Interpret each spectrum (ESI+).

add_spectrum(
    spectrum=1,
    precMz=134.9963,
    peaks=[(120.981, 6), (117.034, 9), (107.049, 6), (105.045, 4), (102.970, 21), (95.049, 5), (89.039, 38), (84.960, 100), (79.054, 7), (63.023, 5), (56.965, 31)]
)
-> Reads as calcium adduct ion (CaC2H7O4+). Confidence 0.78. The spectrum may be mixed. RT = 2.8 min Collision energy 60.

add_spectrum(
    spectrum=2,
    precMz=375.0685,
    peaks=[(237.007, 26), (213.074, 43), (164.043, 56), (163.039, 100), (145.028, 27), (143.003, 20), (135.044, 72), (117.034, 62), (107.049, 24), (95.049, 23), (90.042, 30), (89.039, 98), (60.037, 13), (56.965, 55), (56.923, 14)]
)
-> Best ion formula, uncertain: C16H16NaO9+. Confidence 0.54. RT = 3.0 min Collision energy 60.
Peaks:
89.039 C7H5+
95.049 C6H7O+
107.049 C7H7O+
117.034 C8H5O+
135.044 C8H7O2+
145.028 C9H5O2+
163.039 C9H7O3+

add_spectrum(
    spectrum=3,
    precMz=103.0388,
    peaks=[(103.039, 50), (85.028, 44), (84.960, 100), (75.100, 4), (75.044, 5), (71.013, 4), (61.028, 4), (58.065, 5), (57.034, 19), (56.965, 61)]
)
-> C4H7O3+; most likely C4H6O3 as [M+H]+. No structure assigned. RT = 2.9 min Collision energy 60.

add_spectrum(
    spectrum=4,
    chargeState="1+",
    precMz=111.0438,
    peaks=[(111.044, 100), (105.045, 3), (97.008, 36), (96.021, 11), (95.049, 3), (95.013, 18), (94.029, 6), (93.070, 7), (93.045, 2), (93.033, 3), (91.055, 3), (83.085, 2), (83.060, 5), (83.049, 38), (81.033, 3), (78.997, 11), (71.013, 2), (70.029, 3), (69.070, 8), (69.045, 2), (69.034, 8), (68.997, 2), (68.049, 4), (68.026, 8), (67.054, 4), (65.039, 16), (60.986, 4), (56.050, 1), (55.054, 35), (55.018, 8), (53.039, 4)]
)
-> C6H7O2+; most likely C6H6O2 as [M+H]+. No structure assigned. Confidence 0.85. RT = 2.9 min Collision energy 60.
Possible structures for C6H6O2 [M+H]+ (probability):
2-Acetylfuran, CC(=O)c1ccco1: 12%
Hydroquinone, Oc1ccc(O)cc1: 6%
Resorcinol, Oc1cccc(O)c1: 6%
Catechol, Oc1ccccc1O: 4%
something else: 72%
Peaks:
53.039 C4H5+ loss of C2H2O2
55.018 C3H3O+ loss of C3H4O
55.054 C4H7+ loss of C2O2
65.039 C5H5+ loss of CH2O2
67.054 C5H7+ loss of CO2
68.997 C3HO2+ loss of C3H6
69.034 C4H5O+ loss of C2H2O
71.013 C3H3O2+ loss of C3H4
81.033 C5H5O+ loss of CH2O
83.049 C5H7O+ loss of CO
93.033 C6H5O+ loss of H2O
95.013 C5H3O2+ loss of CH4
96.021 C5H4O2+•
111.044 C6H7O2+ precursor

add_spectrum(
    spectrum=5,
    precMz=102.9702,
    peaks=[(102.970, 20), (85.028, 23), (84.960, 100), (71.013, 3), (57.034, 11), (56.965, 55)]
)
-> Precursor loses H2O to 84.960, CH2O2 to 56.965. Formula: undetermined. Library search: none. The spectrum may be mixed. RT = 2.8 min Collision energy 60.

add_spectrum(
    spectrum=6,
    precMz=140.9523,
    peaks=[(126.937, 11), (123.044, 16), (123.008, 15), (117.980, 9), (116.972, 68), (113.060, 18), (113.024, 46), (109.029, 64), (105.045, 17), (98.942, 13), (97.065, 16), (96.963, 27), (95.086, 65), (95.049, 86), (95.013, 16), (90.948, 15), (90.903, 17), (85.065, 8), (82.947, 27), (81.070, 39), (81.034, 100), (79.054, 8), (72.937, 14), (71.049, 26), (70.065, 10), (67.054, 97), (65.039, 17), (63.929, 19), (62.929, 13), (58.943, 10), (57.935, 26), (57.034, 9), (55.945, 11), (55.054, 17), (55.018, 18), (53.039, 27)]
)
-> Formula: undetermined. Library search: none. The spectrum may be mixed. RT = 2.8 min Collision energy 60.

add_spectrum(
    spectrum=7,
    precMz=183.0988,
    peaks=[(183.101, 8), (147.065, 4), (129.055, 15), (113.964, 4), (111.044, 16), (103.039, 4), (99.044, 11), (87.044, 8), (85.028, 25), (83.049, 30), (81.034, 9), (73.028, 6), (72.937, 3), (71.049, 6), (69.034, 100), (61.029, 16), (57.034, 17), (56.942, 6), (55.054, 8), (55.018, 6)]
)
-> Best ion formula, uncertain: C8H16NaO3+. This ion alone may not settle the call. Confidence 0.74. The spectrum may be mixed. RT = 2.8 min Collision energy 60.
Peaks:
55.018 C3H3O+ loss of C5H13NaO2
55.054 C4H7+ loss of C4H9NaO3
57.034 C3H5O+ loss of C5H11NaO2
61.029 C2H5O2+ loss of C6H11NaO
69.034 C4H5O+ loss of C4H11NaO2
71.049 C4H7O+ loss of C4H9NaO2
73.028 C3H5O2+ loss of C5H11NaO
81.034 C5H5O+ loss of C3H11NaO2
83.049 C5H7O+ loss of C3H9NaO2
85.028 C4H5O2+ loss of C4H11NaO
87.044 C4H7O2+ loss of C4H9NaO
99.044 C5H7O2+ loss of C3H9NaO
103.039 C4H7O3+ loss of C4H9Na
183.101 C8H16NaO3+ precursor

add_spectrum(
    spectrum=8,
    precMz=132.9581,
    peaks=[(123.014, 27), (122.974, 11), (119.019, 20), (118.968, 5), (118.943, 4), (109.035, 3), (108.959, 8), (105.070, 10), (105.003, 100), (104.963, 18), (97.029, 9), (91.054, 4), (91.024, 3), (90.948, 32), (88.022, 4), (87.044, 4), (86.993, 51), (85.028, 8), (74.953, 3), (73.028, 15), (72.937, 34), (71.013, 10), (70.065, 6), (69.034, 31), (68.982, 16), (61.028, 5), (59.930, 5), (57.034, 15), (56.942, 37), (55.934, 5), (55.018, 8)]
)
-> Reads as iron adduct ion (FeC2H5O3+). Confidence 0.97. The spectrum may be mixed. RT = 3.0 min Collision energy 60.

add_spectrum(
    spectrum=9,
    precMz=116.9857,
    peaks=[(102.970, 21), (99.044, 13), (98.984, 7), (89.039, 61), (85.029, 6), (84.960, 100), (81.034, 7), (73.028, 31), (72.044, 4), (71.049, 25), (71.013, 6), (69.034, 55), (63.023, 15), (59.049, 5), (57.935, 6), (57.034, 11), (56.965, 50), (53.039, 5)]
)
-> Reads as inorganic or metal-containing ion. This scan alone may not settle the call. Confidence 0.78. The spectrum may be mixed. RT = 2.9 min Collision energy 60.

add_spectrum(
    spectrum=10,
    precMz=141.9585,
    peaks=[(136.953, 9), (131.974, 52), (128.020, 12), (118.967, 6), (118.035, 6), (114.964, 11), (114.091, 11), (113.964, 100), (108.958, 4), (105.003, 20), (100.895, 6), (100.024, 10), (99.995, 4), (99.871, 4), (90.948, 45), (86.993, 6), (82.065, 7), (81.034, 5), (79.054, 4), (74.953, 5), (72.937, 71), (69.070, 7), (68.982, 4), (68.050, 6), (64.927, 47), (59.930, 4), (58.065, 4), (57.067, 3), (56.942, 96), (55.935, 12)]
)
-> Reads as inorganic or metal-containing ion. Confidence 0.80. RT = 2.8 min Collision energy 60.

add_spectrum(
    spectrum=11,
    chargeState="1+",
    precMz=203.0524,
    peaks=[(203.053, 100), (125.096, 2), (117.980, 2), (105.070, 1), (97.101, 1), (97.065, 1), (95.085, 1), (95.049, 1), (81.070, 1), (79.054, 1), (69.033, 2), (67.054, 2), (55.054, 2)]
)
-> Best ion formula, uncertain: C6H12NaO6+. This scan alone may not settle the call. Confidence 0.69. RT = 2.8 min Collision energy 60.
Peaks:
55.054 C4H7+ loss of C2H5NaO6
67.054 C5H7+ loss of CH5NaO6
69.033 C4H5O+ loss of C2H7NaO5
95.049 C6H7O+ loss of H5NaO5
203.053 C6H12NaO6+ precursor

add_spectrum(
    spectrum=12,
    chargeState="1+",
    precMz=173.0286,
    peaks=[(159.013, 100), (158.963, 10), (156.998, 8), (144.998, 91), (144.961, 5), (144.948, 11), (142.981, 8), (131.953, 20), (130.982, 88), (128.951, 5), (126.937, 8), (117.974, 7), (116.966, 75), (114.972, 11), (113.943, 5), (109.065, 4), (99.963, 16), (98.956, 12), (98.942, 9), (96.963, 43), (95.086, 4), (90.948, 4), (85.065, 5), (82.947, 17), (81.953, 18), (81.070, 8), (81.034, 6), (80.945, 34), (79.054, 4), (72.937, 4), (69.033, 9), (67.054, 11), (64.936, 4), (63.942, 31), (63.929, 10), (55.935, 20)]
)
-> Reads as inorganic or metal-containing ion. Confidence 0.80. RT = 2.9 min Collision energy 60.

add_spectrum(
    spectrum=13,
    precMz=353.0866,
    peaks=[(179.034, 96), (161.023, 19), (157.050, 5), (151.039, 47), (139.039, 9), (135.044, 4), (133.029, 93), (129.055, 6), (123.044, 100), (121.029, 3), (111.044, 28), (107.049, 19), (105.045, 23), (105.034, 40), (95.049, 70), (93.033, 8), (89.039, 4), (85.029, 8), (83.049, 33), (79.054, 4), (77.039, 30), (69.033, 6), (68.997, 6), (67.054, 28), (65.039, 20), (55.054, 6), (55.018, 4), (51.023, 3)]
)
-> Tentatively Chlorogenoquinone (Not validated), O=C(C=CC1=CC(=O)C(=O)C=C1)OC1CC(O)(C(=O)O)CC(O)C1O or a related isomer (C16H16O9, [M+H]+). Confidence 0.59. RT = 2.8 min Collision energy 60.
Possible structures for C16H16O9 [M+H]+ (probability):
Chlorogenoquinone (Not validated), O=C(C=CC1=CC(=O)C(=O)C=C1)OC1CC(O)(C(=O)O)CC(O)C1O: 30%
something else: 70%
Peaks:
55.054 C4H7+
65.039 C5H5+
67.054 C5H7+
68.997 C3HO2+
69.033 C4H5O+
77.039 C6H5+
83.049 C5H7O+
85.029 C4H5O2+
93.033 C6H5O+
95.049 C6H7O+
105.034 C7H5O+
107.049 C7H7O+
111.044 C6H7O2+
123.044 C7H7O2+
129.055 C6H9O3+
133.029 C8H5O2+
135.044 C8H7O2+
139.039 C7H7O3+
151.039 C8H7O3+
157.050 C7H9O4+ loss of C9H8O5
161.023 C9H5O3+ loss of C7H12O6
179.034 C9H7O4+ loss of C7H10O5

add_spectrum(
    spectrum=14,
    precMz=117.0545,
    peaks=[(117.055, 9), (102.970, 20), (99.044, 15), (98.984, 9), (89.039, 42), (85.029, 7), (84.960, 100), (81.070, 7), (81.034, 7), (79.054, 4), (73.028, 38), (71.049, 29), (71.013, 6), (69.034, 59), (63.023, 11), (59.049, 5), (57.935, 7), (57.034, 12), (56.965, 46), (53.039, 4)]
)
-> C5H9O3+; most likely C5H8O3 as [M+H]+. No structure assigned. Much of the strong signal is not assigned to this ion. The spectrum may be mixed. RT = 2.9 min Collision energy 60.

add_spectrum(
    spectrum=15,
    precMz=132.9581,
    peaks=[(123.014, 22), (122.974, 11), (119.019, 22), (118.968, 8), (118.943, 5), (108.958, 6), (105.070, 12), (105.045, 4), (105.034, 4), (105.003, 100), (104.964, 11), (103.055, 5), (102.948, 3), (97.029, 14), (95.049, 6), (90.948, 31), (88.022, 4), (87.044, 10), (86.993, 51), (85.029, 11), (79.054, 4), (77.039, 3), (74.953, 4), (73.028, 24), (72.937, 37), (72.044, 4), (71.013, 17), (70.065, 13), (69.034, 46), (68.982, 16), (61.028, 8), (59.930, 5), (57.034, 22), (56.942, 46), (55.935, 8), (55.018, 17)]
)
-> Reads as iron adduct ion (FeC2H5O3+). Confidence 0.97. The spectrum may be mixed. RT = 2.8 min Collision energy 60.

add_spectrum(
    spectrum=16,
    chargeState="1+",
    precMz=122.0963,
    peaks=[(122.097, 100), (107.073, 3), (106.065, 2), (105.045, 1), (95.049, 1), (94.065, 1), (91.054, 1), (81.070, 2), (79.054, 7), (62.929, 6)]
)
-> C8H12N+; most likely C8H11N as [M+H]+. No structure assigned. Confidence 0.80. RT = 2.9 min Collision energy 60.
Possible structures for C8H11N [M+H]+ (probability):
2,4,6-Trimethylpyridine, Cc1cc(C)nc(C)c1: 43%
2,3,6-trimethylpyridine, Cc1ccc(C)c(C)n1: 4%
something else: 53%
Peaks:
79.054 C6H7+ loss of C2H5N
81.070 C6H9+ loss of C2H3N
91.054 C7H7+ loss of CH5N
94.065 C6H8N+ loss of C2H4
106.065 C7H8N+ loss of CH4
107.073 C7H9N+•
122.097 C8H12N+ precursor

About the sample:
Mass spectrometer: Thermo Q Exactive Orbitrap
Run type: pooled QC
Method: positive mode, data-dependent top5 MS2
This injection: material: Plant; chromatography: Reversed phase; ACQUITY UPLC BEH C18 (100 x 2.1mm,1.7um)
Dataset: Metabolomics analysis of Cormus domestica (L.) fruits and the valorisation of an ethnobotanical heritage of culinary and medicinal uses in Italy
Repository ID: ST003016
